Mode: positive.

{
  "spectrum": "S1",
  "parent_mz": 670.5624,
  "peak_list": [[289.1781, 100, "C18H25O3+"], [575.5035, 77, "C37H67O4+"], [577.5195, 66, "C37H69O4+"], [381.2988, 54, "C23H41O4+"], [263.1593, 54], [337.2736, 46, "C21H37O3+"], [383.3170, 46], [583.4360, 42], [321.2413, 41, "C20H33O3+"], [293.2039, 33], [319.2244, 32, "C20H31O3+"], [291.1917, 32], [557.4250, 27], [576.5076, 27], [447.3107, 26], [415.2392, 24], [353.2693, 23, "C21H37O4+"], [585.4528, 22], [382.3025, 22], [670.5638, 20, "C39H76NO7+ (precursor)"], [239.2335, 20], [109.1025, 19]]
}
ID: Best ion formula, uncertain: C39H76NO7+. RT = 669 s

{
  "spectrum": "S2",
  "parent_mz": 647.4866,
  "peak_list": [[647.4863, 100, "C37H68NaO7+ (precursor)"], [293.2086, 17, "C16H30NaO3+"], [559.4344, 11], [419.2764, 8, "C23H40NaO5+"], [355.2852, 7, "C21H39O4+"], [321.2399, 7], [560.4374, 4], [294.2116, 4], [327.2544, 2], [420.2800, 2], [531.3983, 2, "C31H56NaO5+"], [561.4471, 2], [356.2876, 2], [537.4509, 2, "C33H61O5+"], [397.2923, 1], [322.2410, 1], [295.2202, 1], [421.2903, 1, "C23H42NaO5+"], [447.3062, 1, "C25H44NaO5+"], [377.2664, 1], [265.1771, 1, "C14H26NaO3+"], [381.2939, 1]]
}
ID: Best ion formula, uncertain: C37H68NaO7+. RT = 670 s

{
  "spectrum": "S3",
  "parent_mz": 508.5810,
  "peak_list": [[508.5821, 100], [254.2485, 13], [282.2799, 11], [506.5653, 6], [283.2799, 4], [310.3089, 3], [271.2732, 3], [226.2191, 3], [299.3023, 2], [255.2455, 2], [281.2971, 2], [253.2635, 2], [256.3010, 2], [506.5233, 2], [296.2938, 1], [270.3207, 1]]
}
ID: Best ion formula, uncertain: C35H74N+. This scan alone may not settle the call. RT = 671 s

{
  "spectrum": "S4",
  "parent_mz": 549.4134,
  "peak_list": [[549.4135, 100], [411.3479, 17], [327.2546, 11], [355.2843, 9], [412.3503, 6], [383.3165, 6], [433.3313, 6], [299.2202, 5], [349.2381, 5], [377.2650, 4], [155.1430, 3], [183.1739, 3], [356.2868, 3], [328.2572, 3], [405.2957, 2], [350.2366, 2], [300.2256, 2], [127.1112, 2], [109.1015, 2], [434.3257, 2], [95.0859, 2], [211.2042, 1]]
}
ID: Ion formula C31H58NaO6+; adduct and structure open. This scan alone may not settle the call. RT = 672 s

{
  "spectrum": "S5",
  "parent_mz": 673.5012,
  "peak_list": [[673.5012, 100, "C39H70NaO7+ (precursor)"], [671.4842, 14], [577.5173, 13], [575.5009, 7], [319.2263, 6, "C20H31O3+"], [293.2078, 6, "C16H30NaO3+"], [419.2784, 5, "C25H39O5+"], [585.4474, 5], [557.4133, 4, "C33H58NaO5+"], [355.2827, 4], [273.1896, 4], [473.3249, 3, "C27H46NaO5+"], [578.5275, 3], [381.3033, 3], [576.5086, 3], [184.0714, 2], [321.2408, 2], [586.4608, 2], [587.4502, 2], [265.2563, 2], [289.1812, 2], [313.2736, 2, "C19H37O3+"]]
}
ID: Best ion formula, uncertain: C39H70NaO7+. This scan alone may not settle the call. RT = 672 s

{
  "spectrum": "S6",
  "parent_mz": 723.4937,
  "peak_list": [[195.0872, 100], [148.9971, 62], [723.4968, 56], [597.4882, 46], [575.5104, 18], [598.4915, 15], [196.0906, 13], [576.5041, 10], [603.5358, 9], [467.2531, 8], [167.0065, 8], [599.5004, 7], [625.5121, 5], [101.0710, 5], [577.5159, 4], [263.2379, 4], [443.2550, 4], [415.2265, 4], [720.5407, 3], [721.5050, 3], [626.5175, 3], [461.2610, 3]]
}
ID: Ion formula C41H72O8P+; adduct and structure open. This scan alone may not settle the call. RT = 673 s

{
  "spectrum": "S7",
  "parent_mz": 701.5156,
  "peak_list": [[575.5024, 100, "C37H67O4+"], [699.5162, 64], [576.5086, 38], [603.5338, 12, "C39H71O4+"], [313.2730, 10, "C19H37O3+"], [183.0429, 10, "C12H7O2+"], [293.2080, 10], [337.2735, 8, "C21H37O3+"], [577.5121, 8], [604.5406, 8], [263.2375, 6, "C18H31O+"], [239.2367, 6, "C16H31O+"], [123.1149, 5], [109.0988, 5], [611.4697, 5], [319.2243, 4, "C20H31O3+"], [419.2762, 4], [409.3284, 4], [151.1472, 3], [95.0868, 3], [612.4744, 3], [201.0496, 3]]
}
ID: Tentatively CCCCCC=CCC=CCCCCCCCC(=O)OCC(COP(=O)(O)OCC)OC(=O)CCCCCCCCCCCCCCC or a related isomer (C39H73O8P, [M+H]+). Class: Glycerophospholipids. RT = 676 s.
Possible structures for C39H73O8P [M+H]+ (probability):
  1-palmitoyl-2-linoleoyl-glycero-3-phosphoethanol, CCCCCC=CCC=CCCCCCCCC(=O)OC(COC(=O)CCCCCCCCCCCCCCC)COP(=O)(O)OCC (0.30)
  CCCCCC=CCC=CCCCCCCCC(=O)OCC(COP(=O)(O)OCC)OC(=O)CCCCCCCCCCCCCCC (0.14)
  CCCCCC=CCC=CCCCCCCCCCC(=O)OC(COC(=O)CCCCCCCCCCCCC)COP(=O)(O)OCC (0.04)
  CCCCCCCC=CCCCCCCCC(=O)OCC(COP(=O)(O)OCC)OC(=O)CCCCCCCC=CCCCCCCC (0.03)
  something else (0.49)

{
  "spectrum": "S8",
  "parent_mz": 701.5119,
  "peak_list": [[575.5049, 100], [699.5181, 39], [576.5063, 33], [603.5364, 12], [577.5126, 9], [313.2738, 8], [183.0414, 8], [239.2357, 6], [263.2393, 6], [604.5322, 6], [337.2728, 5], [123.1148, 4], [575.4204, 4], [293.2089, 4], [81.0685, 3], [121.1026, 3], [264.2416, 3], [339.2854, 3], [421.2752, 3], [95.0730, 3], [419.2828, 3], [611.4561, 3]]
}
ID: Ion formula C39H74O8P+; adduct and structure open. This scan alone may not settle the call. RT = 677 s

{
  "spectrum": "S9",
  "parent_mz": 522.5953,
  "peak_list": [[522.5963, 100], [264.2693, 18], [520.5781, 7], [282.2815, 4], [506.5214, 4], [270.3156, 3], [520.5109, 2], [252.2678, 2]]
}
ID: Ion formula C36H76N+; adduct and structure open. This scan alone may not settle the call. RT = 678 s

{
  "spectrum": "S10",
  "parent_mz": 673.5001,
  "peak_list": [[673.5009, 100, "C39H70NaO7+ (precursor)"], [319.2249, 18], [585.4471, 10], [577.5202, 9, "C37H69O4+"], [445.2950, 6], [355.2867, 5], [575.5025, 5, "C37H67O4+"], [265.1749, 5], [586.4538, 4, "C35H63NaO5+•"], [320.2283, 4], [447.3114, 3, "C27H43O5+"], [184.0715, 3, "C9H12O4+•"], [446.2935, 3], [671.4926, 2], [321.2413, 2, "C20H33O3+"], [407.3171, 2], [313.2762, 2], [576.5101, 2], [587.4670, 2, "C37H63O5+"], [263.2406, 2], [123.1148, 2], [239.2355, 2, "C16H31O+"]]
}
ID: Best ion formula, uncertain: C39H70NaO7+. RT = 679 s

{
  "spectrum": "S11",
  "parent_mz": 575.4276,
  "peak_list": [[575.4277, 100], [271.1917, 15], [465.3935, 13, "C29H53O4+"], [409.3336, 7], [293.1731, 7, "C17H25O4+"], [127.1117, 6, "C8H15O+"], [487.3725, 6, "C29H52NaO4+"], [466.3981, 5], [272.1925, 4], [410.3318, 3], [431.3067, 2], [265.2537, 2], [432.3127, 2], [121.1011, 1, "C9H13+"], [135.1160, 1, "C10H15+"], [573.4253, 1], [488.3765, 1], [294.1782, 1], [99.0815, 1], [437.3643, 1], [381.3010, 1], [465.3248, 1]]
}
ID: Ion formula C33H60NaO6+; adduct and structure open. Class: Glycerolipids. This scan alone may not settle the call. RT = 680 s

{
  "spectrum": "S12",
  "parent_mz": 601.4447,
  "peak_list": [[601.4431, 100, "C35H62NaO6+ (precursor)"], [299.2195, 14], [491.4088, 10, "C31H55O4+"], [321.2052, 8, "C19H29O4+"], [513.3925, 7], [429.3006, 6], [407.3131, 5], [155.1440, 4], [492.4186, 3], [514.4008, 3, "C33H54O4+•"], [300.2217, 3], [408.3163, 2], [599.5113, 2], [121.1011, 2, "C9H13+"], [263.2329, 2, "C16H32NaO+"], [430.3032, 2], [95.0835, 2]]
}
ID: Best ion formula, uncertain: C35H62NaO6+. RT = 682 s

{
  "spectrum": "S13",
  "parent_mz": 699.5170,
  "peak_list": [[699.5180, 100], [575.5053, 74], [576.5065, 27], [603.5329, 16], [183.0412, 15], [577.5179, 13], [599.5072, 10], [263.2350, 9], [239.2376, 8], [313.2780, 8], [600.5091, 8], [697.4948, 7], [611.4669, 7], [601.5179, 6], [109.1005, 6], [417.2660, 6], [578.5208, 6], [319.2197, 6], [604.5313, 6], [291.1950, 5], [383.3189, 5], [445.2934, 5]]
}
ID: Best ion formula, uncertain: C41H72NaO7+. RT = 682 s

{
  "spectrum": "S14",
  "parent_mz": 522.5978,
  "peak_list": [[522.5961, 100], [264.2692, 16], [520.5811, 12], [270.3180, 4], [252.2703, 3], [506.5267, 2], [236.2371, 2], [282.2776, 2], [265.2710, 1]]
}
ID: Best ion formula, uncertain: C36H76N+. RT = 684 s

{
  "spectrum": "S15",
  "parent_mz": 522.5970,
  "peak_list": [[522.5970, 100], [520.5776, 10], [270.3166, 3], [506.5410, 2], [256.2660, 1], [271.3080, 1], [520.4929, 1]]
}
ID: Ion formula C36H76N+; adduct and structure open. RT = 686 s

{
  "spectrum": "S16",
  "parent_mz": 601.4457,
  "peak_list": [[601.4447, 100, "C35H62NaO6+ (precursor)"], [299.2197, 22], [491.4081, 16], [513.3878, 10, "C31H54NaO4+"], [407.3143, 9, "C25H43O4+"], [297.2031, 8, "C15H30NaO4+"], [535.4213, 7], [319.1876, 6, "C17H28NaO4+"], [321.2050, 5, "C19H29O4+"], [429.2888, 5], [410.3374, 5], [381.2886, 4], [536.4332, 4], [492.4043, 4]]
}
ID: Best ion formula, uncertain: C35H62NaO6+. RT = 686 s

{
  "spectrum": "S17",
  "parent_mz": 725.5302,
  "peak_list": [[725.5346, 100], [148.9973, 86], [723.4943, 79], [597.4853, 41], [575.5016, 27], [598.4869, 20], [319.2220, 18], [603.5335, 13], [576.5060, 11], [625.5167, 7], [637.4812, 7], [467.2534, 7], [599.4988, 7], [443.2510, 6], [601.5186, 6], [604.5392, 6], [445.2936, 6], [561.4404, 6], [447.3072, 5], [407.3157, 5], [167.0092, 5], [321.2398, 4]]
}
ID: Best ion formula, uncertain: C43H74NaO7+. This scan alone may not settle the call. RT = 686 s

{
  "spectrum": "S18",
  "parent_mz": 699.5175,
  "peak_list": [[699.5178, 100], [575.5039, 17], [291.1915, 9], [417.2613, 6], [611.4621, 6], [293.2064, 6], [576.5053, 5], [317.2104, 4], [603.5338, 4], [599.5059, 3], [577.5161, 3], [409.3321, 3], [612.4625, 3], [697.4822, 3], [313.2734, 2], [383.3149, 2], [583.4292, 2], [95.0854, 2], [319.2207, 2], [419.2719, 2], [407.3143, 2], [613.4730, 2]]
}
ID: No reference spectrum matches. Formula: undetermined. Fragments with one fitting formula: 95.0854 C7H11+. RT = 687 s

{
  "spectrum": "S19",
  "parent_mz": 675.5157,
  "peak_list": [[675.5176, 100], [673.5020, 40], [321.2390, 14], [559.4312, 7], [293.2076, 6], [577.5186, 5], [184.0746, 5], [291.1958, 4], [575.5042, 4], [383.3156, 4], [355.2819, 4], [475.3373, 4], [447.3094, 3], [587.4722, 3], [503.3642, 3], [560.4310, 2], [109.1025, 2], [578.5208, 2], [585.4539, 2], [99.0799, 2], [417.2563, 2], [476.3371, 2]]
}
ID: Best ion formula, uncertain: C39H72NaO7+. This scan alone may not settle the call. RT = 692 s

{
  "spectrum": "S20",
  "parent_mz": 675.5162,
  "peak_list": [[675.5182, 100, "C39H72NaO7+ (precursor)"], [673.5002, 17], [293.2091, 12], [321.2405, 6], [559.4348, 6], [447.3066, 5, "C25H44NaO5+"], [383.3193, 5], [577.5191, 4, "C37H69O4+"], [448.3120, 2], [291.1927, 2, "C16H28NaO3+"], [587.4645, 2], [475.3351, 2], [355.2842, 2, "C21H39O4+"], [184.0742, 2], [575.5026, 2, "C37H67O4+"], [560.4336, 2], [294.2073, 2], [531.4032, 2, "C31H56NaO5+"], [419.2751, 2, "C23H40NaO5+"], [123.1157, 1, "C9H15+"], [384.3191, 1], [578.5231, 1]]
}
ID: Ion formula C39H72NaO7+; adduct and structure open. RT = 693 s

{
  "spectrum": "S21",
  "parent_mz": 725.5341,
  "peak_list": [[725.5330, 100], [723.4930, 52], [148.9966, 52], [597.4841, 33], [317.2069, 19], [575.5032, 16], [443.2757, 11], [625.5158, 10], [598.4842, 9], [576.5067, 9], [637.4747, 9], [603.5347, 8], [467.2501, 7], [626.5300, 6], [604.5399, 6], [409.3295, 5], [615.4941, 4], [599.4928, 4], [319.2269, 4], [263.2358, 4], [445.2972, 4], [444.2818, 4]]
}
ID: Best ion formula, uncertain: C43H74NaO7+. This scan alone may not settle the call. RT = 694 s

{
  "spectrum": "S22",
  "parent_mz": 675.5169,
  "peak_list": [[675.5165, 100, "C39H72NaO7+ (precursor)"], [321.2396, 12, "C18H34NaO3+"], [447.3075, 8, "C25H44NaO5+"], [587.4639, 7], [673.5043, 6], [293.2076, 6, "C16H30NaO3+"], [355.2842, 5, "C21H39O4+"], [322.2448, 3], [559.4317, 3, "C33H60NaO5+"], [383.3157, 3, "C23H43O4+"], [448.3124, 3], [588.4667, 2], [356.2856, 1], [560.4359, 1], [565.4766, 1, "C33H66NaO5+"], [561.4473, 1], [294.2147, 1], [211.2032, 1], [449.3196, 1], [419.2770, 1, "C23H40NaO5+"], [475.3365, 1, "C27H48NaO5+"], [577.5205, 1]]
}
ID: Best ion formula, uncertain: C39H72NaO7+. RT = 695 s

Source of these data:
Source given for the study: food metagenome
Instrument: maXis
Extract: ethanol
Method: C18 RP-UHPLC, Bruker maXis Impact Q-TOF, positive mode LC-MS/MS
Material: food and beverage
Title: Global Foodomics dataset 3500
Repository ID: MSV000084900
